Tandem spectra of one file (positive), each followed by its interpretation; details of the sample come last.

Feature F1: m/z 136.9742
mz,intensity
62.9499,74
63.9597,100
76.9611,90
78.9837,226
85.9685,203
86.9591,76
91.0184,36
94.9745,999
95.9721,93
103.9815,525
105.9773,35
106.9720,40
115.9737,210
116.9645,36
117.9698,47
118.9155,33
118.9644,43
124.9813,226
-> Likely inorganic or metal-containing ion. tR 0.6 min.

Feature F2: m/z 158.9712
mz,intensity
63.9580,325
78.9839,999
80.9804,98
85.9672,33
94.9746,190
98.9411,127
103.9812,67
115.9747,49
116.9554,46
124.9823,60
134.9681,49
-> Likely inorganic or metal-containing ion. tR 0.8 min.

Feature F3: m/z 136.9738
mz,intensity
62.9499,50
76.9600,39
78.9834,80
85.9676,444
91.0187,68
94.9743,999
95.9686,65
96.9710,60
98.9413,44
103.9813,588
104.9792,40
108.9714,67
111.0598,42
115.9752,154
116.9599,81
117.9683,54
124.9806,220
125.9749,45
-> Likely inorganic or metal-containing ion. tR 1.2 min.

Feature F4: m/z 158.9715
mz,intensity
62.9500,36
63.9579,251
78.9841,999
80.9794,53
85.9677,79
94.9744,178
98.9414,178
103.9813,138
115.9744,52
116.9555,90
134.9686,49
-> Likely inorganic or metal-containing ion. tR 1.8 min.

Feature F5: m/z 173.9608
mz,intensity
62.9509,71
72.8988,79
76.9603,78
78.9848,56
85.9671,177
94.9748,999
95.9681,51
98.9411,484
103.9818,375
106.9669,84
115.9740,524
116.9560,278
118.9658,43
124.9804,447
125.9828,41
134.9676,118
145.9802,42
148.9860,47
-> Likely inorganic or metal-containing ion. tR 2.5 min.

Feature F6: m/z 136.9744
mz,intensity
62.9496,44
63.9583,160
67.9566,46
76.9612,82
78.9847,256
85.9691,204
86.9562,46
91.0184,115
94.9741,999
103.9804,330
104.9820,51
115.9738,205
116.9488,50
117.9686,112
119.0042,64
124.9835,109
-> Likely inorganic or metal-containing ion. tR 2.6 min.

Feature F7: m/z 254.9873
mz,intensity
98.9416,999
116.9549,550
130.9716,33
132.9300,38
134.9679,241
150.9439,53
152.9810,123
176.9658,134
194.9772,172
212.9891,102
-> Likely inorganic or metal-containing ion. tR 2.8 min.

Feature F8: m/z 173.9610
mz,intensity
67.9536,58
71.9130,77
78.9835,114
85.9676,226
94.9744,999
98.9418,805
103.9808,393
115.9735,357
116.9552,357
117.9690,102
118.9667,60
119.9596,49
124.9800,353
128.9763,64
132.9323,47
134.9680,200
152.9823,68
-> Likely inorganic or metal-containing ion. tR 3.1 min.

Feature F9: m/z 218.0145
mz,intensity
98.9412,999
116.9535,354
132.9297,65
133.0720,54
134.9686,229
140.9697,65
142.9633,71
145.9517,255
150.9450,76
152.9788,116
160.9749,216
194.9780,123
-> Likely inorganic or metal-containing ion. tR 4.3 min.

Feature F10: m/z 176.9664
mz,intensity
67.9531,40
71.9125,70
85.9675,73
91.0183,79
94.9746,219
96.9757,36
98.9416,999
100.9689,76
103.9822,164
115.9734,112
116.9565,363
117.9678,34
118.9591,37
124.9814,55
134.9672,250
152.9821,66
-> Likely inorganic or metal-containing ion. tR 4.7 min.

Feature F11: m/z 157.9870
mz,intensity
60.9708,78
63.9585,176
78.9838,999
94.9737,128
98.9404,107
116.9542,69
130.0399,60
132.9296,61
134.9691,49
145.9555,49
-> Likely inorganic or metal-containing ion. tR 5.0 min.

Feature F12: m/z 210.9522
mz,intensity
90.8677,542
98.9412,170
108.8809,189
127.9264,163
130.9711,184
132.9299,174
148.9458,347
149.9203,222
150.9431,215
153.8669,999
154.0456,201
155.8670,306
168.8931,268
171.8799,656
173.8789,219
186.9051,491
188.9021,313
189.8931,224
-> Likely inorganic or metal-containing ion. tR 9.6 min.

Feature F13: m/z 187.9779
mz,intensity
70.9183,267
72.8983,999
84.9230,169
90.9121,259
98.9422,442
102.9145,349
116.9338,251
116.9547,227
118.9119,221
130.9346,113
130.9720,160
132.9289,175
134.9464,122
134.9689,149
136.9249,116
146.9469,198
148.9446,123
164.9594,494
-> Likely inorganic or metal-containing ion. tR 9.6 min.

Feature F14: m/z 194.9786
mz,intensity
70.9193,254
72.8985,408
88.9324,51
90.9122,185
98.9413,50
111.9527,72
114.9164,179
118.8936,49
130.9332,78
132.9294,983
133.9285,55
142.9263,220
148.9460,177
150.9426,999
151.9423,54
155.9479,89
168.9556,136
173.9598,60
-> Likely inorganic or metal-containing ion. tR 9.7 min.

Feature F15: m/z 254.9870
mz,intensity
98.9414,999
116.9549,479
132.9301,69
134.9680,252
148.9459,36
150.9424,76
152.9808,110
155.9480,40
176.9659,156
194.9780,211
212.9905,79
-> Likely inorganic or metal-containing ion. tR 9.7 min.

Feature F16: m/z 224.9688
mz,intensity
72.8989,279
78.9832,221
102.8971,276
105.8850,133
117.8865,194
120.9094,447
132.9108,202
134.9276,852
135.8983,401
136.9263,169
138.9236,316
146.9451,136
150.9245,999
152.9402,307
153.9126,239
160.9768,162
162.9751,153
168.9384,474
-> Likely inorganic or metal-containing ion. tR 9.9 min.

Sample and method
MS platform: impact HD
Run type: blank
Study: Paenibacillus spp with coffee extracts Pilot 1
Tags: Paenibacillus, Coffee
MassIVE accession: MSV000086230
